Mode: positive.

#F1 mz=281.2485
83.085=89 (C6H11+ (loss of C12H22O2))
95.085=48 (C7H11+ (loss of C11H22O2))
97.101=100 (C7H13+ (loss of C11H20O2))
111.118=59 (C8H15+ (loss of C10H18O2))
133.105=29
147.115=29
149.133=30 (C11H17+ (loss of C7H16O2))
161.134=45
245.227=65 (C18H29+ (loss of 2 H2O))
263.237=37 (C18H31O+ (loss of H2O))
Annotation: Ion C18H33O2+, likely [M+H]+ of C18H32O2; structure open. Likely class: Fatty Acyls. (p = 0.83). tR 6.8 min.

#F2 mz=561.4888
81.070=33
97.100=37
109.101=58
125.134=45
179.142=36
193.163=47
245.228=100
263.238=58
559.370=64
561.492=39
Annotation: Tentative composition C36H65O4+. tR 6.8 min.

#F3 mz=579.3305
145.005=44 (C5H6O3P+)
152.994=31
180.990=54 (C4H6O6P+)
188.995=36 (C6H6O5P+)
216.991=42
235.001=81 (C7H8O7P+)
237.054=31 (C8H14O6P+)
262.996=100 (C8H8O8P+)
319.060=41
449.194=46 (C20H34O9P+ (loss of C8H18O))
Annotation: Tentative composition C28H52O10P+. (p = 0.67). tR 7.0 min.

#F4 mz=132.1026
78.998=7
86.096=100 (C5H12N+ (loss of CH2O2))
92.900=7
97.018=7
98.961=9
106.016=8
108.014=6
115.967=9
116.018=5
132.102=40 (precursor)
Annotation: Tentatively Leucine, CC(C)CC(N)C(=O)O or a related isomer (C6H13NO2, [M+H]+). Likely class: Carboxylic acids and derivatives. (p = 0.50). tR 7.1 min.
Chance of each structure for C6H13NO2 [M+H]+: 0.50 Leucine, CC(C)CC(N)C(=O)O; 0.07 Isoleucine, CCC(C)C(N)C(=O)O; 0.43 something else

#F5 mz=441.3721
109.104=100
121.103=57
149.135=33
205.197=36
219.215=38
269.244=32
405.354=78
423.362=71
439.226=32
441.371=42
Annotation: Tentative composition C30H49O2+. A better scan would help confirm this. Much of the strong signal is not assigned to this ion. tR 7.1 min.

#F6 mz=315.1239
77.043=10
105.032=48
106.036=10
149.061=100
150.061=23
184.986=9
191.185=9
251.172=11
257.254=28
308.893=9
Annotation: Composition C18H19O5+; not identified further. tR 7.1 min.

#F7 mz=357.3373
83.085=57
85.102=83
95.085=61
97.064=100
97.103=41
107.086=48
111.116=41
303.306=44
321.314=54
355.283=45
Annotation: Composition C22H45O3+; not identified further. A better scan would help confirm this. tR 7.2 min.

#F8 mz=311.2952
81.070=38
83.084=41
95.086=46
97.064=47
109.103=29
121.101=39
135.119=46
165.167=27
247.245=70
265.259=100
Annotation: Composition C20H39O2+; not identified further. A better scan would help confirm this. tR 7.2 min.

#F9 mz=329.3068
83.085=40 (C6H11+)
97.101=22 (C7H13+)
111.117=35 (C8H15+)
121.101=50 (C9H13+)
135.117=34 (C10H15+ (loss of C10H26O3))
151.147=23
163.149=24 (C12H19+ (loss of C8H22O3))
247.243=100 (C18H31+ (loss of C2H10O3))
265.251=32
311.297=69
Annotation: Composition C20H41O3+; not identified further. A better scan would help confirm this. (p = 0.97). tR 7.2 min.

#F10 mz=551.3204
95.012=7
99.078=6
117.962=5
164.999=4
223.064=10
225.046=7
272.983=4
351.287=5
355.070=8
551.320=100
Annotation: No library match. No formula scored well. tR 7.2 min.

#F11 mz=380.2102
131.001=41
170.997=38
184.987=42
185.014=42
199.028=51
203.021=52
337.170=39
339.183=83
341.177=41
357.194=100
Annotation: Likely metal adduct ion. (p = 0.67). tR 7.3 min.

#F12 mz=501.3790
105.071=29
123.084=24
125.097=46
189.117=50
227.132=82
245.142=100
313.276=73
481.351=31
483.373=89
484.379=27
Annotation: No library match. No formula scored well. Small ions: 105.071 C8H9+. tR 7.4 min.

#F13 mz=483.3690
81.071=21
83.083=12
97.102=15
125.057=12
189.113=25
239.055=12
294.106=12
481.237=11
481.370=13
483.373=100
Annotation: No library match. No formula scored well. Small ions: 97.102 C7H13+. tR 7.4 min.

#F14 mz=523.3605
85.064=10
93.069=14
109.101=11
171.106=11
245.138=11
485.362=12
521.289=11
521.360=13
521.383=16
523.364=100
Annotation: Tentative composition C28H52NaO7+. A better scan would help confirm this. tR 7.4 min.

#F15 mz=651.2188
109.101=7 (C8H13+)
117.087=11
137.107=12
291.217=7
325.201=8
337.105=100 (C18H18NaO5+)
338.112=28 (C18H19NaO5+•)
347.252=9
648.449=8
649.436=12
Annotation: Composition C36H36NaO10+; not identified further. A better scan would help confirm this. (p = 0.91). tR 7.4 min.

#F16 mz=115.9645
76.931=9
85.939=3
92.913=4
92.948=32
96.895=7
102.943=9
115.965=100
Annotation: Likely inorganic or metal-containing ion. (p = 0.80). tR 7.4 min.

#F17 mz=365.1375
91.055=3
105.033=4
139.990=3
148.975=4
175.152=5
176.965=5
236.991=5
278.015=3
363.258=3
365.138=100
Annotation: Tentative composition C20H22NaO5+. tR 7.5 min.

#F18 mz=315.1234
105.032=16
149.061=100 (C9H9O2+ (loss of C9H10O3))
150.065=11
257.254=7
299.673=6
313.158=5
Annotation: Tentatively Diethylene glycol dibenzoate, O=C(OCCOCCOC(=O)c1ccccc1)c1ccccc1 or a related isomer (C18H18O5, [M+H]+). A better scan would help confirm this. (p = 0.69). tR 7.6 min.
Chance of each structure for C18H18O5 [M+H]+: 0.46 Diethylene glycol dibenzoate, O=C(OCCOCCOC(=O)c1ccccc1)c1ccccc1; 0.54 something else

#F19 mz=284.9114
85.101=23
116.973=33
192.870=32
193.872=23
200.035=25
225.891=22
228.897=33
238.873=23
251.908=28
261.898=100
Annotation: Likely inorganic or metal-containing ion. (p = 0.65). tR 7.6 min.

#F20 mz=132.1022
86.096=100 (C5H12N+ (loss of CH2O2))
87.099=10
97.010=9
111.021=6
114.946=5
115.020=7
115.966=26
116.971=8
132.100=50
Annotation: Tentatively Leucine, CC(C)CC(N)C(=O)O or a related isomer (C6H13NO2, [M+H]+). Likely class: Carboxylic acids and derivatives. (p = 0.51). tR 7.6 min.
Chance of each structure for C6H13NO2 [M+H]+: 0.51 Leucine, CC(C)CC(N)C(=O)O; 0.07 Isoleucine, CCC(C)C(N)C(=O)O; 0.42 something else

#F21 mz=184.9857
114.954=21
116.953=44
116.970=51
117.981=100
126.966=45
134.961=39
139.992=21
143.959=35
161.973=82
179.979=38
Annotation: Likely inorganic or metal-containing ion. (p = 0.65). tR 7.6 min.

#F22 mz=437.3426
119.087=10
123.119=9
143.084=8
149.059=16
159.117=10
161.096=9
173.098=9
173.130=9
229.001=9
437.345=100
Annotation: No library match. No formula scored well. Small ions: 159.117 C12H15+. tR 7.7 min.

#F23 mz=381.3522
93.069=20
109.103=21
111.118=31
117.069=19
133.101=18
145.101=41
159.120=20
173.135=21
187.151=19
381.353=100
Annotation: Tentative composition C28H45+. tR 7.8 min.

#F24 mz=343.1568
105.034=84 (C7H5O+)
137.130=13
153.097=21
163.045=14
163.076=100 (C10H11O2+ (loss of C10H12O3))
164.081=31
222.885=11
303.806=11
326.280=11
341.272=18
Annotation: Tentatively Di(propylene glycol) dibenzoate, CC(COCC(C)OC(=O)c1ccccc1)OC(=O)c1ccccc1 or a related isomer (C20H22O5, [M+H]+). A better scan would help confirm this. (p = 0.68). tR 7.8 min.
Chance of each structure for C20H22O5 [M+H]+: 0.34 Di(propylene glycol) dibenzoate, CC(COCC(C)OC(=O)c1ccccc1)OC(=O)c1ccccc1; 0.18 2-(2-benzoyloxypropoxy)propyl benzoate, CC(COC(=O)c1ccccc1)OCC(C)OC(=O)c1ccccc1; 0.08 3-(3-benzoyloxypropoxy)propyl benzoate, O=C(OCCCOCCCOC(=O)c1ccccc1)c1ccccc1; 0.03 3-(2-benzoyloxypropoxy)propyl benzoate, CC(COCCCOC(=O)c1ccccc1)OC(=O)c1ccccc1; 0.37 something else

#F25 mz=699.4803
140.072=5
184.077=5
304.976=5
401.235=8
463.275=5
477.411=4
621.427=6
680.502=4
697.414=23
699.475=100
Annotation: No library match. No formula scored well. Small ions: 140.072 C7H10NO2+. tR 7.8 min.

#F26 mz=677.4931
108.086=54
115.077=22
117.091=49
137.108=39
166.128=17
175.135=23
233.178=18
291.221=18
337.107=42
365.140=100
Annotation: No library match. No formula scored well. Small ions: 137.108 C8H13N2+, 117.091 C6H13O2+. tR 7.9 min.

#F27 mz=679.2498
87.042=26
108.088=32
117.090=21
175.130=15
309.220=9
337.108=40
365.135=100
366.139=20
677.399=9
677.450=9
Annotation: Tentative composition C36H35N6O8+. A better scan would help confirm this. (p = 0.74). tR 7.9 min.

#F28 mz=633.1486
223.062=5 (C12H7N4O+)
225.044=4
283.051=5
300.067=6
337.107=5
357.071=12
373.103=6
629.455=6
631.450=10
633.151=100 (precursor)
Annotation: Tentative composition C33H31Cl2N4O3S+. A better scan would help confirm this. (p = 0.71). tR 7.9 min.

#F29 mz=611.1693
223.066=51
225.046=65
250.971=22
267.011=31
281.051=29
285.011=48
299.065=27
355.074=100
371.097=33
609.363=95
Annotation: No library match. No formula scored well. tR 7.9 min.

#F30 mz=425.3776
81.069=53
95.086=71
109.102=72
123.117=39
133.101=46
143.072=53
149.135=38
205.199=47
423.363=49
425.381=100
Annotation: Composition C30H49O+; not identified further. A better scan would help confirm this. tR 7.9 min.

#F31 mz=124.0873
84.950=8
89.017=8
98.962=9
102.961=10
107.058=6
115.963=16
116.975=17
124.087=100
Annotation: Tentative composition C6H10N3+. A better scan would help confirm this. tR 7.9 min.

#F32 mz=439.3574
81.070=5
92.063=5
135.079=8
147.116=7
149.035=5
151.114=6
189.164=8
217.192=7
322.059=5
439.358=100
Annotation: Composition C30H47O2+; not identified further. A better scan would help confirm this. tR 8.0 min.

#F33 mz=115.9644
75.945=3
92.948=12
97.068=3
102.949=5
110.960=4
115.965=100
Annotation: Likely inorganic or metal-containing ion. (p = 0.65). tR 8.0 min.

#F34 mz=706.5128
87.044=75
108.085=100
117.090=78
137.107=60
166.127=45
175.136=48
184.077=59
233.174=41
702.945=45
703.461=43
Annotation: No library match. No formula scored well. Small ions: 137.107 C8H13N2+, 87.044 C4H7O2+. tR 8.0 min.

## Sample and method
Species: Homo sapiens
Acquired on: maXis
Clinical group: rotavirus vaccine non-responder
Extract: ethanol extraction
Recent antibiotic use: Never
Material: stool
Project: CMI - UVA Fecal Metabolomics 10.11.2018
Tags: CMI, GNPS, Fecal, Metabolomics
